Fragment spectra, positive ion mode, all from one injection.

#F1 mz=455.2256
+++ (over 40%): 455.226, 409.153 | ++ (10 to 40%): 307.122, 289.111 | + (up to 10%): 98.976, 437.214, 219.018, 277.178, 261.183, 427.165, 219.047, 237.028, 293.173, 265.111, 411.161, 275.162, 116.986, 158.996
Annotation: Peaks explained: 437.214 C21H34NaO8+, 293.173 C15H26NaO4+, 277.178 C15H26NaO3+, 275.162 C15H24NaO3+, 261.183 C15H26NaO2+, 219.047 C6H12NaO7+. Tentative composition C21H36NaO9+. Eluted at 3.4 min.

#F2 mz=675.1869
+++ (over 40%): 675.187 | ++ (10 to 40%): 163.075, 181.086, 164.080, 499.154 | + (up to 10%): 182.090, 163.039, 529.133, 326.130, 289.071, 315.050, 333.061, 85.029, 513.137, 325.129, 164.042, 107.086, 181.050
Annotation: Losses from the precursor: C6H10O5 to 513.137, C6H8O6 to 499.154. Fragments with one fitting formula: 107.086 C8H11+, 85.029 C4H5O2+. Eluted at 3.4 min.

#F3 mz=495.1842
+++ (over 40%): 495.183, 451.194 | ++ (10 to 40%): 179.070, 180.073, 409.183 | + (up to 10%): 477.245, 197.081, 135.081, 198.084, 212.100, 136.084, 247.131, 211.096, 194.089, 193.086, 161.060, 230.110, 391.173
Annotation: Ion C22H32NaO11+, likely [M+Na]+ of C22H32O11; structure open. A better scan would help confirm this. Eluted at 3.2 min.

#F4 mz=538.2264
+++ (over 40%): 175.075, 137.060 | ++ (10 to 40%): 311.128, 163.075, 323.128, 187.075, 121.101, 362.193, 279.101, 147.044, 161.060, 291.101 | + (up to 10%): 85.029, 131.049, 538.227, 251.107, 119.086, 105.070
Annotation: Assigned ions: 311.128 C19H19O4+, 175.075 C11H11O2+, 163.075 C10H11O2+, 137.060 C8H9O2+. Tentatively COc1cc(C2Oc3c(OC)cc(C=CCO)cc3C2COC2OC(CO)C(O)C(O)C2O)ccc1O or a related isomer (C26H32O11, [M+NH4]+). Eluted at 3.5 min.
Candidates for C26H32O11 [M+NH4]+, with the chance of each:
Dehydrodiconiferyl alcohol 4-O-beta-D-glucopyranoside, COc1cc(C2Oc3c(OC)cc(C=CCO)cc3C2CO)ccc1OC1OC(CO)C(O)C(O)C1O: 0.30
COc1cc(C2Oc3c(OC)cc(C=CCO)cc3C2COC2OC(CO)C(O)C(O)C2O)ccc1O: 0.05
COc1cc(C2Oc3c(OC)cc(C=CCOC4OC(CO)C(O)C(O)C4O)cc3C2CO)ccc1O: 0.05
other: 0.60

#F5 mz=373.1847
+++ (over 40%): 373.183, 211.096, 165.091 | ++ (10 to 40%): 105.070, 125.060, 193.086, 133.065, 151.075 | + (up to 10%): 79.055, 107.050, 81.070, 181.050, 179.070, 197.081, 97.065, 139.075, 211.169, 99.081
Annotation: Ranked ion formulas (unconfirmed): C18H29O8+, score 0.56. Under C18H29O8+: main product ions: 211.096 C11H15O4+, 165.091 C10H13O2+, 125.060 C7H9O2+, 105.070 C8H9+. Eluted at 3.2 min.

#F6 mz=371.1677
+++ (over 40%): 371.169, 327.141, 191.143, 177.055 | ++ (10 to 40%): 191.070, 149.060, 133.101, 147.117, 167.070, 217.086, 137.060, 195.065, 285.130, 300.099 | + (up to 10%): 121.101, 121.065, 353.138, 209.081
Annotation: Fragments with one fitting formula: 147.117 C11H15+, 133.101 C10H13+, 121.101 C9H13+, 121.065 C8H9O+. Ranked ion formulas (unconfirmed): C22H27O3S+, score 0.18; C16H28NaO8+, score 0.10. Eluted at 3.6 min.

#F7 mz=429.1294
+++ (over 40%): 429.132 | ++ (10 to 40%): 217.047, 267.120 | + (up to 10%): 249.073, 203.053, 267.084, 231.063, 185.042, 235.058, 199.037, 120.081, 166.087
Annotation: Ranked ion formulas (unconfirmed): C22H25N2O3S2+, score 0.16. Eluted at 3.4 min.

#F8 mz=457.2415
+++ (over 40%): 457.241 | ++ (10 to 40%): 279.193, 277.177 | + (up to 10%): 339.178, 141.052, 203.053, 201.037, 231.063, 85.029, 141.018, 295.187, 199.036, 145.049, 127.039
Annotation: Main product ions: 339.178 C16H28NaO6+, 279.193 C15H28NaO3+, 277.177 C15H26NaO3+, 141.052 C5H10NaO3+. Ion C21H38NaO9+, likely [M+Na]+ of C21H38O9; structure open. Eluted at 3.3 min.
Candidates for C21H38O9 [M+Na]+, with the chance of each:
C=CC(C)(CCC=C(C)CC(O)C(O)C(C)(C)O)OC1OC(CO)C(O)C(O)C1O (in silico): 0.15
CC(=CCOC1OC(CO)C(O)C(O)C1O)CCC=C(C)CC(O)C(O)C(C)(C)O (in silico): 0.03
other: 0.82

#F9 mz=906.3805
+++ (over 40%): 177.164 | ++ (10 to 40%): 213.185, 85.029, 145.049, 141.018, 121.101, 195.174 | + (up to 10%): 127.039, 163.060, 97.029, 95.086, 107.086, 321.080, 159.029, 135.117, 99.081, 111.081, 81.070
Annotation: Fragments with one fitting formula: 163.060 C6H11O5+, 127.039 C6H7O3+, 121.101 C9H13+, 97.029 C5H5O2+, 85.029 C4H5O2+. Eluted at 3.2 min.

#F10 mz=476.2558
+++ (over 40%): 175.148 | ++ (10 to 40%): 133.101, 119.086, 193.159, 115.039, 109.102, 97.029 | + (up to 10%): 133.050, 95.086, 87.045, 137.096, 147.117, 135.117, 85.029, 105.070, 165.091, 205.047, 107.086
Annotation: Fragments with one fitting formula: 133.101 C10H13+, 119.086 C9H11+, 115.039 C5H7O3+, 109.102 C8H13+, 97.029 C5H5O2+. Ranked ion formulas (unconfirmed): C26H39NO5P+, score 0.32. Eluted at 3.6 min.

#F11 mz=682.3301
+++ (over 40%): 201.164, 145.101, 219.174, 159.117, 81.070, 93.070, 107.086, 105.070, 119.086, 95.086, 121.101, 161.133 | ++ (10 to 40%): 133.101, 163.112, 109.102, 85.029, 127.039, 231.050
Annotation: Tentative composition C30H52NO16+. Eluted at 3.4 min.

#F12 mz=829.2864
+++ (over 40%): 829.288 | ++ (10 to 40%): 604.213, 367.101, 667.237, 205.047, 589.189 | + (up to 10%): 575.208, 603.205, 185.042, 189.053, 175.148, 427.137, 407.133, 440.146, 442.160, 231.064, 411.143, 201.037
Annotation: Unassigned. Eluted at 3.6 min.

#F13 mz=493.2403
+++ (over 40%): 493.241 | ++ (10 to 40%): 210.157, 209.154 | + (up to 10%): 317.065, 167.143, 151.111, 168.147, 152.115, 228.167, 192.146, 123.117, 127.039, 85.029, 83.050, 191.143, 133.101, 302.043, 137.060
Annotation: Fragments with one fitting formula: 167.143 C11H19O+, 151.111 C10H15O+, 127.039 C6H7O3+, 123.117 C9H15+, 85.029 C4H5O2+. Eluted at 3.5 min.

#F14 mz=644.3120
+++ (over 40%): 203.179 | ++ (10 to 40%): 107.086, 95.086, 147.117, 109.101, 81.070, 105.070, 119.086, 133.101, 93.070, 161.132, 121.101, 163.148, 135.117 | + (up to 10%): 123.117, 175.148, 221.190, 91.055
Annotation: Tentative composition C27H50NO16+. Another ion of the same compound would help confirm this. Eluted at 3.6 min.

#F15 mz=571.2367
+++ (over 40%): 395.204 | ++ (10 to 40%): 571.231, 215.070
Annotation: Ion C25H40NaO13+, likely [M+Na]+ of C25H40O13; structure open. Another ion of the same compound would help confirm this. Eluted at 3.6 min.

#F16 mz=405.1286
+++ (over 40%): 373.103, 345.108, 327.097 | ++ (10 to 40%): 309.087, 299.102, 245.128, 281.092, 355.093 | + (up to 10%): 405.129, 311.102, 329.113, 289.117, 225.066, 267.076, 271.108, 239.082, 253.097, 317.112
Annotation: Losses from the precursor: CH4O to 373.103, C2H4O2 to 345.108. Main product ions: 373.103 C18H17N2O7+, 345.108 C17H17N2O6+, 327.097 C17H15N2O5+, 309.087 C17H13N2O4+, 299.102 C16H15N2O4+, 245.128 C14H17N2O2+. Ion C19H21N2O8+, likely [M+H]+ of C19H20N2O8; structure open. Eluted at 3.5 min.

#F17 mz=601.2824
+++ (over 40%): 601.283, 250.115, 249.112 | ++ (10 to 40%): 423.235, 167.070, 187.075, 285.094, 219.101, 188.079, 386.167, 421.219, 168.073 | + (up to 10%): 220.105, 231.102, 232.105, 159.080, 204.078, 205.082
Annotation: Losses from the precursor: C6H12O6 to 421.219. Ion C27H46NaO13+, likely [M+Na]+ of C27H46O13; structure open. A better scan would help confirm this. Eluted at 3.4 min.
Candidates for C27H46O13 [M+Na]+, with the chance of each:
CC(=CCOC1OC(CO)C(O)C(O)C1O)CCC=C(C)C(O)CC=C(C)COC1OC(CO)C(O)C(O)C1O (in silico): 0.12
other: 0.88

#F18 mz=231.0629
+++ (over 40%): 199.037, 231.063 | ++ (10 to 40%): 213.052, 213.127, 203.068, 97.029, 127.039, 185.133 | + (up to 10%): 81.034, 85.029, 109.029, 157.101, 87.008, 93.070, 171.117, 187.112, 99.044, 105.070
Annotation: Losses from the precursor: H2O to 213.052, CO to 203.068, CH4O to 199.037. Ion C11H12NaO4+, likely [M+Na]+ of C11H12O4; structure open. A better scan would help confirm this. Eluted at 3.5 min.

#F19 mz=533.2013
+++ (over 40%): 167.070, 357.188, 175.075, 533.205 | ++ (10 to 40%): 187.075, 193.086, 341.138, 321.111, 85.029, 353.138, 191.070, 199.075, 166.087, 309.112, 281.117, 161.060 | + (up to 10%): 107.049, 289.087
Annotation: Losses from the precursor: C6H12O6 to 353.138. Assigned ions: 175.075 C11H11O2+, 167.070 C9H11O3+. Tentatively COc1cc(C2Oc3c(OC)cc(C=CCO)cc3C2COC2OC(CO)C(O)C(O)C2O)cc(OC)c1O or a related isomer (C27H34O12, [M+H-H2O]+). Eluted at 3.5 min.

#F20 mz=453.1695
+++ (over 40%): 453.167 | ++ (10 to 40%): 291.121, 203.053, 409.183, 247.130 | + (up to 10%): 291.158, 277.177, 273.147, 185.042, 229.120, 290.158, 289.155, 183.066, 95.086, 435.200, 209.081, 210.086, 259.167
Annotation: Fragments with one fitting formula: 95.086 C7H11+. Eluted at 3.6 min.

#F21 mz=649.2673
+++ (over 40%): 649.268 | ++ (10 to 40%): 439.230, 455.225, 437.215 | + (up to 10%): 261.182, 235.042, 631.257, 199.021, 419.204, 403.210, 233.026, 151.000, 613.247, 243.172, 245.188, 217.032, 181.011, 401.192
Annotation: Losses from the precursor: H2O to 631.257, 2 H2O to 613.247. Fragments: 455.225 C21H36NaO9+, 439.230 C21H36NaO8+, 437.215 C21H34NaO8+, 261.182 C15H26NaO2+. Ion C27H46NaO16+, likely [M+Na]+ of C27H46O16; structure open. Eluted at 3.6 min.

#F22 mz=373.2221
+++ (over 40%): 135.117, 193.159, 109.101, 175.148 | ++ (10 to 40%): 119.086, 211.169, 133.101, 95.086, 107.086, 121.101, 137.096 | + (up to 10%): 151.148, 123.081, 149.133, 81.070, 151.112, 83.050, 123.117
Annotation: Losses from the precursor: C6H10O5 to 211.169, C6H12O6 to 193.159. Main product ions: 193.159 C13H21O+, 175.148 C13H19+, 135.117 C10H15+, 109.101 C8H13+. Ion C19H33O7+, likely [M+H]+ of C19H32O7; structure open. Likely class: Fatty Acyls. Eluted at 3.5 min.
Candidates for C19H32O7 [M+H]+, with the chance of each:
CC1=CC(=O)CC(C)(C)C1CCC(C)OC1OC(CO)C(O)C(O)C1O: 0.12
other: 0.88

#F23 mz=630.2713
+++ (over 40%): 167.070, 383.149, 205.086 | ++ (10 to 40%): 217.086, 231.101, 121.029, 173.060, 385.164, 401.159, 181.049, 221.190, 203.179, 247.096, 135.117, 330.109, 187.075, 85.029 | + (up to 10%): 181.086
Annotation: Fragments with one fitting formula: 135.117 C10H15+, 85.029 C4H5O2+. Eluted at 3.4 min.

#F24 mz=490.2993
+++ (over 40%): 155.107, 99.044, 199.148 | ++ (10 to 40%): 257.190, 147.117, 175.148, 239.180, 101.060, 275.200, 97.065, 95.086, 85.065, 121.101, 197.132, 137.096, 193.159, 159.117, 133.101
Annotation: Fragments with one fitting formula: 155.107 C9H15O2+, 147.117 C11H15+, 101.060 C5H9O2+, 99.044 C5H7O2+, 97.065 C6H9O+. Ranked ion formulas (unconfirmed): C28H44NO4S+, score 0.33; C24H44NO9+, score 0.10. Eluted at 3.3 min.

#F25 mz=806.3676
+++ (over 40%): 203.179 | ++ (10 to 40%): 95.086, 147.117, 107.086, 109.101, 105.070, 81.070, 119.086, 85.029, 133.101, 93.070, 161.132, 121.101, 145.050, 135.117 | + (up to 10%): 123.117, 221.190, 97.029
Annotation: Fragments with one fitting formula: 147.117 C11H15+, 109.101 C8H13+, 107.086 C8H11+, 105.070 C8H9+, 95.086 C7H11+. Eluted at 3.4 min.

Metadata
Organism or sample type: Stachytarpheta cayennensis
Acquired on: Q Exactive
Material: plant
Method: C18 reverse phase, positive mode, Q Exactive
Extract: methanol-water (4:1)
Latitude and longitude as deposited: 21.62 N, 158.01 W
Data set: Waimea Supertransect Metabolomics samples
